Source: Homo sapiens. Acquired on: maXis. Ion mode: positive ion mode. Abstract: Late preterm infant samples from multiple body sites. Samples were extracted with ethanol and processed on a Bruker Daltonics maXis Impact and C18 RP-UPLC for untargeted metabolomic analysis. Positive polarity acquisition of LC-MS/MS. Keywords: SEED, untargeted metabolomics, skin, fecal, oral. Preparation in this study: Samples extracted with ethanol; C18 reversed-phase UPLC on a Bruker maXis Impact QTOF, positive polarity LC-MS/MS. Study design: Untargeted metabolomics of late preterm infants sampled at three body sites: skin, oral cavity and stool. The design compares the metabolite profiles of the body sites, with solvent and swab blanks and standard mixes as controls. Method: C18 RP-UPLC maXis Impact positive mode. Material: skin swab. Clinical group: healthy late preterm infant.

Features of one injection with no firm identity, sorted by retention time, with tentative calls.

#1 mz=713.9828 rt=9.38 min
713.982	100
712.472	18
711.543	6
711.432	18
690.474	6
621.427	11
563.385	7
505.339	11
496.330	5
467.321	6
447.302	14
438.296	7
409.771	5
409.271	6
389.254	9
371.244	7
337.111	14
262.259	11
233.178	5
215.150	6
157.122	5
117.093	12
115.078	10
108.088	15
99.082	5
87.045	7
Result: Fragments with one fitting formula: 117.093 C6H13O2+, 87.045 C4H7O2+.

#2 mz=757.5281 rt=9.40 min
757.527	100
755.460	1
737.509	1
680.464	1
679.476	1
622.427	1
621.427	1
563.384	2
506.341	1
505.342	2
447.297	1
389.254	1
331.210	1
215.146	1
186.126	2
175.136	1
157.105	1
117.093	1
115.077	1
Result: Ion formula probably C42H75N2NaO6P+. This ion alone may not settle the call. Estimated probability 0.87.
Peak assignments: 757.527: C42H75N2NaO6P+ (precursor); 679.476: C36H69N2NaO6P+ loss of C6H6; 215.146: C15H19O+; 117.093: C6H13O2+; 115.077: C6H11O2+

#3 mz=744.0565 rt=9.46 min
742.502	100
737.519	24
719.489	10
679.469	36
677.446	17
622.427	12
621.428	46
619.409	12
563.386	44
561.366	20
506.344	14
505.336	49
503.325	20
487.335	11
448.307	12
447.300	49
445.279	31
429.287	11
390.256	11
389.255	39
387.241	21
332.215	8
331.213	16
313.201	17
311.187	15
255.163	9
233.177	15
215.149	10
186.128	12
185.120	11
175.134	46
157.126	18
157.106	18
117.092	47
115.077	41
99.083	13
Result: Fragments with one fitting formula: 115.077 C6H11O2+.

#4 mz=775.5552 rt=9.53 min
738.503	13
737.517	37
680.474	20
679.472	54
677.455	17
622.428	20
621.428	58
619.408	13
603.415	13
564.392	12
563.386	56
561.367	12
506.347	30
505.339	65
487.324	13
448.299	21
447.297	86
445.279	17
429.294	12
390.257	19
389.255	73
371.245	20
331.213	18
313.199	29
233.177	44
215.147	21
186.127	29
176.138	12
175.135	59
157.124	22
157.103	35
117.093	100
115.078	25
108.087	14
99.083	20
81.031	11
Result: Fragments with one fitting formula: 117.093 C6H13O2+.

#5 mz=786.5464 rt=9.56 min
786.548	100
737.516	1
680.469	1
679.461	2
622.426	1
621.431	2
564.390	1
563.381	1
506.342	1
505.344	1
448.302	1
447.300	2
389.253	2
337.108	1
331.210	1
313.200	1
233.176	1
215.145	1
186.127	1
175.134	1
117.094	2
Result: Tentatively the lipid PC O-36:6 (C44H78NO7P, [M+Na]+). This ion alone may not settle the call. Estimated probability 0.70.
Peak assignments: 786.548: C44H78NNaO7P+ (precursor); 233.176: C12H25O4+; 215.145: C15H19O+; 175.134: C9H19O3+

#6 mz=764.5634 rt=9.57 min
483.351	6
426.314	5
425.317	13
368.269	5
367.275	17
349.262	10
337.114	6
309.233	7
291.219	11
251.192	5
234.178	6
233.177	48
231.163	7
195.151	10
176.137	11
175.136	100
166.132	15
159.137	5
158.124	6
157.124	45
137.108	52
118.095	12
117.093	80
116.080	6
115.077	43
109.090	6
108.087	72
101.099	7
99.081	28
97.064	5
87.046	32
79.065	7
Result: Tentatively the lipid PC O-36:6 (C44H78NO7P, [M+H]+). This scan alone may not settle the call. Estimated probability 0.62.
Peak assignments: 483.351: C31H47O4+; 426.314: C24H45NO3P+; 425.317: C25H46O3P+; 233.177: C12H25O4+; 159.137: C9H19O2+; 157.124: C9H17O2+; 117.093: C6H13O2+; 115.077: C6H11O2+; 99.081: C6H11O+; 97.064: C6H9O+

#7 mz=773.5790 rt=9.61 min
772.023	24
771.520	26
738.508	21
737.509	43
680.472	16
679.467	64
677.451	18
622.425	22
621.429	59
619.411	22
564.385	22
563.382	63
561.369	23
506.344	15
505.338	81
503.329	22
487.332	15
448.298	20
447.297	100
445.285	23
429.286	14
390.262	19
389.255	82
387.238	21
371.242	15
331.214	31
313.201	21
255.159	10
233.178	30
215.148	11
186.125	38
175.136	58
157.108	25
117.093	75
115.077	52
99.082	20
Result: Fragments with one fitting formula: 115.077 C6H11O2+, 99.082 C6H11O+.

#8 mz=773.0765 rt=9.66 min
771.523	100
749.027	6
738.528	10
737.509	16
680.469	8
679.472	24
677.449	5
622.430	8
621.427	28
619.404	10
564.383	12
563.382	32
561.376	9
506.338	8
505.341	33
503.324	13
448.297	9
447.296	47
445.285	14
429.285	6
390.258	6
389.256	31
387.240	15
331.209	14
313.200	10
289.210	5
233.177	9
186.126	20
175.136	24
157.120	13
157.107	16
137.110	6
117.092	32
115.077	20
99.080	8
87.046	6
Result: Fragments with one fitting formula: 115.077 C6H11O2+, 87.046 C4H7O2+.

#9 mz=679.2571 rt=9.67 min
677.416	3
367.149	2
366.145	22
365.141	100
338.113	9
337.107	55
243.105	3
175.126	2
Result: Ranked ion formulas (unconfirmed): C33H43O15+, score 0.32; C26H48O18P+, score 0.13.

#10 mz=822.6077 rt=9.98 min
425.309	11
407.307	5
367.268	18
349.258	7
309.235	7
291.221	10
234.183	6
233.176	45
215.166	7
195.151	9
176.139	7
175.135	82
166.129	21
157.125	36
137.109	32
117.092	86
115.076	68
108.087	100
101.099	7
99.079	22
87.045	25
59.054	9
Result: Fragments with one fitting formula: 137.109 C8H13N2+, 87.045 C4H7O2+.

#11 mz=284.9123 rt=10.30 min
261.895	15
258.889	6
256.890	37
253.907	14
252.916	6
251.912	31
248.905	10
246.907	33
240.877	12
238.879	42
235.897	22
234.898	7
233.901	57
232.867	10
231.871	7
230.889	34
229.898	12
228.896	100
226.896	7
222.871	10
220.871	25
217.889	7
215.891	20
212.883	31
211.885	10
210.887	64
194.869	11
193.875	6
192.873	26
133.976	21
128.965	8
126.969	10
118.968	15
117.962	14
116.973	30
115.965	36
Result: Reads as inorganic or metal-containing ion. Estimated probability 0.80.

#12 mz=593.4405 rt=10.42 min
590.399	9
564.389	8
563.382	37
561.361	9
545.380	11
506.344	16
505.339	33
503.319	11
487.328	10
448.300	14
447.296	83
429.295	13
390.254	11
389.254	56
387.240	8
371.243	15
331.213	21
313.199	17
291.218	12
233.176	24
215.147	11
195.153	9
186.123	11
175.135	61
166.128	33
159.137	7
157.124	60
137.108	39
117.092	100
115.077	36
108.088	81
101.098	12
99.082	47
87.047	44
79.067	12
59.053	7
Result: Fragments with one fitting formula: 115.077 C6H11O2+, 101.098 C6H13O+.

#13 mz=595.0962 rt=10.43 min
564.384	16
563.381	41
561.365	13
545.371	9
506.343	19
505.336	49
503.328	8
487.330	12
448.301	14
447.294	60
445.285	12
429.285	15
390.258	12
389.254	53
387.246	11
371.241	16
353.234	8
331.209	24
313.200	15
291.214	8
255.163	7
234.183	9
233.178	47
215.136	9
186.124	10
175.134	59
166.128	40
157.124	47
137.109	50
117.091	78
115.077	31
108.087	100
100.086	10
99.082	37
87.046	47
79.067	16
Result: Fragments with one fitting formula: 157.124 C9H17O2+, 137.109 C8H13N2+, 87.046 C4H7O2+.

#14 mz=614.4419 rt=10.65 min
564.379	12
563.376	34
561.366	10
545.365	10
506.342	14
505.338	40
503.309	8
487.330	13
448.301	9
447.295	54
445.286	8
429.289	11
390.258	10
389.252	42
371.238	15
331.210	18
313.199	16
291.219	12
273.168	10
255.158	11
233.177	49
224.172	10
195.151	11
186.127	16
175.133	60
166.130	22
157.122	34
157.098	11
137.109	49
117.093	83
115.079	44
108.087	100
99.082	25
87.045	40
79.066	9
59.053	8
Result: Fragments with one fitting formula: 137.109 C8H13N2+, 117.093 C6H13O2+, 87.045 C4H7O2+.

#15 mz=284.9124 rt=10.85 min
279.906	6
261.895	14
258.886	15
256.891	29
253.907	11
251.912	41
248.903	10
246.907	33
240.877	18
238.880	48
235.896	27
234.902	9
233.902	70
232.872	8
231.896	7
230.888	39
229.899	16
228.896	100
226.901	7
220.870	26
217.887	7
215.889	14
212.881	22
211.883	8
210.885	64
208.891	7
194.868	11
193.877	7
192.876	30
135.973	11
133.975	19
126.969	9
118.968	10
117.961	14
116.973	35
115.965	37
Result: Reads as inorganic or metal-containing ion. Estimated probability 0.80.
